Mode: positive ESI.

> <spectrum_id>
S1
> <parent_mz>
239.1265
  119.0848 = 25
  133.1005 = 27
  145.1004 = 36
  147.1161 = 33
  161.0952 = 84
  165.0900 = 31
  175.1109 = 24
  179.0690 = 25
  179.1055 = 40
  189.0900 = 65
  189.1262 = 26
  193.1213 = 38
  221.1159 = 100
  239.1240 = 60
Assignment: Precursor loses H2O to 221.1159, CH2O2 to 193.1213, C2H4O2 to 179.1055, CH2O2 + H2O to 175.1109. Fragments with one fitting formula: 165.0900 C10H13O2+, 147.1161 C11H15+, 145.1004 C11H13+, 133.1005 C10H13+, 119.0848 C9H11+. It comes off at 5.0 min.

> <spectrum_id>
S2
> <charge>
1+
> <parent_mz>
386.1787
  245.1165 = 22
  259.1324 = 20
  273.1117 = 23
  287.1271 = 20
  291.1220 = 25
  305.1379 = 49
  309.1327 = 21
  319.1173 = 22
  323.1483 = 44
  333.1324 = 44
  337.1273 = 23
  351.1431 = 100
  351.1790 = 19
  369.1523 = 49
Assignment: Ion C18H28NO8+, likely [M+NH4]+ of C18H24O8; structure open. It comes off at 5.0 min.

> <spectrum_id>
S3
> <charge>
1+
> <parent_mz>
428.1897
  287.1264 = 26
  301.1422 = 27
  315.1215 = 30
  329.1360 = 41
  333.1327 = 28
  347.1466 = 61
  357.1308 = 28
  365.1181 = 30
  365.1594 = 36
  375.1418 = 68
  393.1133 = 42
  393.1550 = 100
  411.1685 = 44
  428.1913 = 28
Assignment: Ion C20H30NO9+, likely [M+NH4]+ of C20H26O9; structure open. Confidence 0.96. It comes off at 4.5 min.
Fragment ions: 428.1913: C20H30NO9+ precursor; 375.1418: C20H23O7+ (loss of 2 H2O + NH3); 357.1308: C20H21O6+ (loss of H9NO3); 347.1466: C19H23O6+ (loss of CH7NO3); 329.1360: C19H21O5+ (loss of CH9NO4); 315.1215: C18H19O5+; 301.1422: C18H21O4+; 287.1264: C17H19O4+

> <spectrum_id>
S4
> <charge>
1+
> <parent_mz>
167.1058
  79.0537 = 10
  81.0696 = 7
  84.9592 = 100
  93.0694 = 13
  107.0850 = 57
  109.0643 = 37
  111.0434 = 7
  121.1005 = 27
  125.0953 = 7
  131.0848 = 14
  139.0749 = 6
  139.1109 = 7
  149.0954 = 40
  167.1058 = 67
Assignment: Ion formula C10H15O2+; adduct and structure open. May be an in-source fragment. Confidence 1.00. It comes off at 4.4 min.
Fragment ions: 167.1058: C10H15O2+ precursor; 149.0954: C10H13O+ (loss of H2O); 139.1109: C9H15O+ (loss of CO); 139.0749: C8H11O2+ (loss of C2H4); 131.0848: C10H11+ (loss of 2 H2O); 125.0953: C8H13O+ (loss of C2H2O); 121.1005: C9H13+ (loss of CH2O2); 111.0434: C6H7O2+ (loss of C4H8); 109.0643: C7H9O+ (loss of C3H6O); 107.0850: C8H11+ (loss of C2H4O2); 93.0694: C7H9+ (loss of C3H6O2); 81.0696: C6H9+ (loss of C4H6O2); 79.0537: C6H7+ (loss of C4H8O2)

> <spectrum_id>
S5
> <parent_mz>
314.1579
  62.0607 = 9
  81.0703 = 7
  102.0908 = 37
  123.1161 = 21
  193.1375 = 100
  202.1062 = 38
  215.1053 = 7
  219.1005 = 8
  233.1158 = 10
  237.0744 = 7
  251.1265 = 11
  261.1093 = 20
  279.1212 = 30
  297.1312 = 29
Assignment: Ion formula probably C15H24NO6+. Confidence 0.84. It comes off at 4.8 min.
Fragment ions: 297.1312: C15H21O6+ (loss of NH3); 279.1212: C15H19O5+ (loss of H2O + NH3); 251.1265: C14H19O4+ (loss of CH5NO2); 237.0744: C12H13O5+ (loss of C3H11NO); 233.1158: C14H17O3+ (loss of CH7NO3); 219.1005: C13H15O3+ (loss of C2H9NO3); 215.1053: C14H15O2+ (loss of CH9NO4); 202.1062: C9H16NO4+; 123.1161: C9H15+; 81.0703: C6H9+

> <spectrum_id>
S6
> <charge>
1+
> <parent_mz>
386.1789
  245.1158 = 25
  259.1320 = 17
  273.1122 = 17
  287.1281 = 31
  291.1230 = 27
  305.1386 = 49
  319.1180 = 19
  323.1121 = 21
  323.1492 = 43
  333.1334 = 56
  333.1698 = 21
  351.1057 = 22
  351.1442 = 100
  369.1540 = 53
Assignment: Ion formula C18H28NO8+; adduct and structure open. A better scan would help confirm this. It comes off at 4.7 min.

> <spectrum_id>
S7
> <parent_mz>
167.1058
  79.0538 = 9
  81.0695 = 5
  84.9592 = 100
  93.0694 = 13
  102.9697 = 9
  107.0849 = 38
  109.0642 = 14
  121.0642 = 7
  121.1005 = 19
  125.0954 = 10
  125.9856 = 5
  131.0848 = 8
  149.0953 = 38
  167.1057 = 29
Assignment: Ion formula C10H15O2+; adduct and structure open. Confidence 1.00. It comes off at 4.7 min.
Fragment ions: 167.1057: C10H15O2+ precursor; 149.0953: C10H13O+ (loss of H2O); 131.0848: C10H11+ (loss of 2 H2O); 125.0954: C8H13O+ (loss of C2H2O); 121.1005: C9H13+ (loss of CH2O2); 121.0642: C8H9O+ (loss of C2H6O); 109.0642: C7H9O+ (loss of C3H6O); 107.0849: C8H11+ (loss of C2H4O2); 93.0694: C7H9+ (loss of C3H6O2); 81.0695: C6H9+ (loss of C4H6O2); 79.0538: C6H7+ (loss of C4H8O2)

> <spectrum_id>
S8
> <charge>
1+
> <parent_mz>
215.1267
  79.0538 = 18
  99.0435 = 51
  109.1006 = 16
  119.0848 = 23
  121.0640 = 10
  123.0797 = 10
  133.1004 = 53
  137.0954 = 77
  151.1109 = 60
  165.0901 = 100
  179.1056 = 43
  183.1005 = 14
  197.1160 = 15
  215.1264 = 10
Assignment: Ion formula C11H19O4+; adduct and structure open. A better scan would help confirm this. Confidence 0.98. It comes off at 5.1 min.
Fragment ions: 215.1264: C11H19O4+ precursor; 197.1160: C11H17O3+ (loss of H2O); 183.1005: C10H15O3+ (loss of CH4O); 179.1056: C11H15O2+ (loss of 2 H2O); 165.0901: C10H13O2+ (loss of CH6O2); 151.1109: C10H15O+ (loss of CH2O2 + H2O); 137.0954: C9H13O+ (loss of C2H6O3); 133.1004: C10H13+ (loss of CH6O4); 123.0797: C8H11O+ (loss of C3H8O3); 121.0640: C8H9O+ (loss of C3H10O3); 119.0848: C9H11+ (loss of C2H8O4); 109.1006: C8H13+; 99.0435: C5H7O2+; 79.0538: C6H7+

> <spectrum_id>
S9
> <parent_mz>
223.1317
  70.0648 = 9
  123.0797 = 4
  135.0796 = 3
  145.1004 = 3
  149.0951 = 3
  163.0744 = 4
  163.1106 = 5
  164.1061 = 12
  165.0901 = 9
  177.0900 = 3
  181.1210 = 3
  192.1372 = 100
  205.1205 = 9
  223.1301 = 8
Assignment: Ion formula C13H19O3+; adduct and structure open. May be an in-source fragment. Some main peaks are unassigned, so the spectrum may be mixed. It comes off at 4.9 min.

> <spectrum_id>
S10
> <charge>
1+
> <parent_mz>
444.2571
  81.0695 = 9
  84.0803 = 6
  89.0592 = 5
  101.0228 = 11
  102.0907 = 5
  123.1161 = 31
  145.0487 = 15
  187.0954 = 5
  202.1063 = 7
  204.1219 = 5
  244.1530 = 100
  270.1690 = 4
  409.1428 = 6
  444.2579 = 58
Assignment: Ranked ion formulas (unconfirmed): C22H38NO8+ (score 0.70, explains 84%). If C22H38NO8+: peaks explained: 270.1690 C14H24NO4+, 244.1530 C12H22NO4+, 204.1219 C9H18NO4+, 202.1063 C9H16NO4+, 187.0954 C9H15O4+, 145.0487 C6H9O4+, 123.1161 C9H15+, 101.0228 C4H5O3+, 89.0592 C4H9O2+, 81.0695 C6H9+. It comes off at 5.2 min.

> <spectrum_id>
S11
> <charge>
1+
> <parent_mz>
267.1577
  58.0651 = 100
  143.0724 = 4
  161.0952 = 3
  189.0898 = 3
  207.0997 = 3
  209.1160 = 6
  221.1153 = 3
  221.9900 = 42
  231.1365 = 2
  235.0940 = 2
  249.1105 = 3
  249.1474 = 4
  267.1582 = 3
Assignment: Ion formula probably C15H23O4+. Some main peaks are unassigned, so the spectrum may be mixed. It comes off at 5.0 min.

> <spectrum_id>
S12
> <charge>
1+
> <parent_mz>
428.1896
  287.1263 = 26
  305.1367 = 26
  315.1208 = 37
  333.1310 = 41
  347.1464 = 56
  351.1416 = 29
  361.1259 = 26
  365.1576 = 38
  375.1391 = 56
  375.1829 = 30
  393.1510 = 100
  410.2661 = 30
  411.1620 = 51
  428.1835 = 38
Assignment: Ion C20H30NO9+, likely [M+NH4]+ of C20H26O9; structure open. Confidence 0.98. It comes off at 5.1 min.
Fragment ions: 411.1620: C20H27O9+ (loss of NH3); 365.1576: C19H25O7+ (loss of CH5NO2); 361.1259: C19H21O7+ (loss of CH9NO2); 351.1416: C18H23O7+ (loss of C2H7NO2); 347.1464: C19H23O6+ (loss of CH7NO3); 333.1310: C18H21O6+ (loss of C2H9NO3); 315.1208: C18H19O5+; 305.1367: C17H21O5+; 287.1263: C17H19O4+

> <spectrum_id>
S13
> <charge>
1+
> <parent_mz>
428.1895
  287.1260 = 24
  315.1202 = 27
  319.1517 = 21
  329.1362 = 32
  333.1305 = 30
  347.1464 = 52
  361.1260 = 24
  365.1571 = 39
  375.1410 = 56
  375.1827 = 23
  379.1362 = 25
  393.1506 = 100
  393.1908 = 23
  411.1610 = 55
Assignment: Ion C20H30NO9+, likely [M+NH4]+ of C20H26O9; structure open. Confidence 0.97. It comes off at 5.2 min.
Fragment ions: 379.1362: C19H23O8+ (loss of CH7NO); 375.1410: C20H23O7+ (loss of 2 H2O + NH3); 365.1571: C19H25O7+ (loss of CH5NO2); 361.1260: C19H21O7+ (loss of CH9NO2); 347.1464: C19H23O6+ (loss of CH7NO3); 333.1305: C18H21O6+ (loss of C2H9NO3); 329.1362: C19H21O5+ (loss of CH9NO4); 319.1517: C18H23O5+; 315.1202: C18H19O5+; 287.1260: C17H19O4+

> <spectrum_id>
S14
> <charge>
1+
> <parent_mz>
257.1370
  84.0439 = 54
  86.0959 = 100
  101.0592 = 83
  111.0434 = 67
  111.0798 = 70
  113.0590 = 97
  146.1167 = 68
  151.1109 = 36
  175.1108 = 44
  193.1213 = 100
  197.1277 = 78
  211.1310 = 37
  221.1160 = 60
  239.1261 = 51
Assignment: Precursor loses H2O to 239.1261, 2 H2O to 221.1160, CH2O2 + H2O to 193.1213, C6H10O4 to 111.0798. Fragments with one fitting formula: 151.1109 C10H15O+, 146.1167 C7H16NO2+, 113.0590 C6H9O2+, 111.0798 C7H11O+, 111.0434 C6H7O2+, 101.0592 C5H9O2+, 86.0959 C5H12N+, 84.0439 C4H6NO+. Often a marker: 86.0959 (leucine or isoleucine immonium), 84.0439 (glutamate or glutamine fragment); isomers are possible. It comes off at 4.6 min.

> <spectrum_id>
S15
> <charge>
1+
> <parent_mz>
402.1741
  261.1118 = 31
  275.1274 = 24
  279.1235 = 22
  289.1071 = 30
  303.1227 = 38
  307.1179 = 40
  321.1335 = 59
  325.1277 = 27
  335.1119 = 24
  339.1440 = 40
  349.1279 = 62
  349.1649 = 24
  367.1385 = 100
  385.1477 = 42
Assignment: Ion C18H28NO9+, likely [M+NH4]+ of C18H24O9; structure open. It comes off at 4.4 min.

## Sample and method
Listed for the study as a whole: environmental samples, Synechococcus
Acquired on: Q Exactive Plus
Preparation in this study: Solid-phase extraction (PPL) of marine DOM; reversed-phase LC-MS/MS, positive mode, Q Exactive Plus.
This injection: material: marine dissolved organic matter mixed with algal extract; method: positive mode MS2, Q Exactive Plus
Project: DOM Inter-Laboratory-LCMS-2021-Lab030
Accession: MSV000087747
